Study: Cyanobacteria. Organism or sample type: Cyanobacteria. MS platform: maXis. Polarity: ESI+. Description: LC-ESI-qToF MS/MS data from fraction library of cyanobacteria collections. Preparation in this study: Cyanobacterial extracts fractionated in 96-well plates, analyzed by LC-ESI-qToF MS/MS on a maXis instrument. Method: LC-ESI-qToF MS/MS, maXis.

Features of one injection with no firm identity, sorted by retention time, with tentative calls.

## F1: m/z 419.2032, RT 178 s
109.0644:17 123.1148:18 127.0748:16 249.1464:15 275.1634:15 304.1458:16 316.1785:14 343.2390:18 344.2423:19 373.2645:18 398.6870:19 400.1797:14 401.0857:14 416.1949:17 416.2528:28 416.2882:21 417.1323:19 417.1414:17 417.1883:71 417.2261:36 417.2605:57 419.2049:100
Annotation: Tentative composition C21H32NaO7+. Another ion of the same compound would help confirm this.

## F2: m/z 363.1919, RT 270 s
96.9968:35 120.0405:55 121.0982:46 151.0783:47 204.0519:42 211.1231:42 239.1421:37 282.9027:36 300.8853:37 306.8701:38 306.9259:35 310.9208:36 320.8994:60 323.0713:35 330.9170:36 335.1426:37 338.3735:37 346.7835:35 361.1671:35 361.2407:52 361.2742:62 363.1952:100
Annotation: Tentative composition C22H28NaO3+. Another ion of the same compound would help confirm this. Some main peaks are unassigned, so the spectrum may be mixed.

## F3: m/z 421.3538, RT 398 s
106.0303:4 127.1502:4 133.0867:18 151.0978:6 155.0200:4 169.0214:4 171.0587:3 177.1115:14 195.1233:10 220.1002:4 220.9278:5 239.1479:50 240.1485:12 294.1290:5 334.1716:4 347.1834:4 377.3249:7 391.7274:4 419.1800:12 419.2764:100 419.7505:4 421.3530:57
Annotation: Tentative composition C23H49O6+. Another ion of the same compound would help confirm this.

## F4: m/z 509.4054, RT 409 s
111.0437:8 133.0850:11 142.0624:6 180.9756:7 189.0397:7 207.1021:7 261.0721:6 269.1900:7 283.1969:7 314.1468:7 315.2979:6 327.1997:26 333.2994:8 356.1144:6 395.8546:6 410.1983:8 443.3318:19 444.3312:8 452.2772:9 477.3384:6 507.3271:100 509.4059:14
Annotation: Tentative composition C27H57O8+. Another ion of the same compound would help confirm this.

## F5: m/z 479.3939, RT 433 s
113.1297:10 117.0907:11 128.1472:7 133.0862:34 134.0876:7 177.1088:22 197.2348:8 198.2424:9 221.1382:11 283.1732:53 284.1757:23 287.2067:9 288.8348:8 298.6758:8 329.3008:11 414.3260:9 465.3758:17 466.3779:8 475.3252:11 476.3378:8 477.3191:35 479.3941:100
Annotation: Tentative composition C26H55O7+.

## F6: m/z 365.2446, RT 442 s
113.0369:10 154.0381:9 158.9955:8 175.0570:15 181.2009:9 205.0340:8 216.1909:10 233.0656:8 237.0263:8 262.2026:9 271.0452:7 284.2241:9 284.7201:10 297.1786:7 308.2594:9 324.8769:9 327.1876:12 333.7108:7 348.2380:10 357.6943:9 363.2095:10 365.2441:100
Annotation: Tentative composition C23H34NaO2+. Another ion of the same compound would help confirm this.

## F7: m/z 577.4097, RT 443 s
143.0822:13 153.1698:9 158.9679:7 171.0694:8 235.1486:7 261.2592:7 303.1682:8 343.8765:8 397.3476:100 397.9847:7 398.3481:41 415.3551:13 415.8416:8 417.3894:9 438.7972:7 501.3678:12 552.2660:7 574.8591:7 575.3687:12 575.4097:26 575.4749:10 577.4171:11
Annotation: Tentative composition C34H57O7+.

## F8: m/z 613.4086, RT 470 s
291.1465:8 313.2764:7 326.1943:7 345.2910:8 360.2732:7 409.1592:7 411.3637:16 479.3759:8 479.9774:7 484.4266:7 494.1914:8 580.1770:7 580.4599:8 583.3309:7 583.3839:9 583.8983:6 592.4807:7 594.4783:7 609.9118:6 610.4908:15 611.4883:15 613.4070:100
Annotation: Tentative composition C35H58NaO7+. Another ion of the same compound would help confirm this.
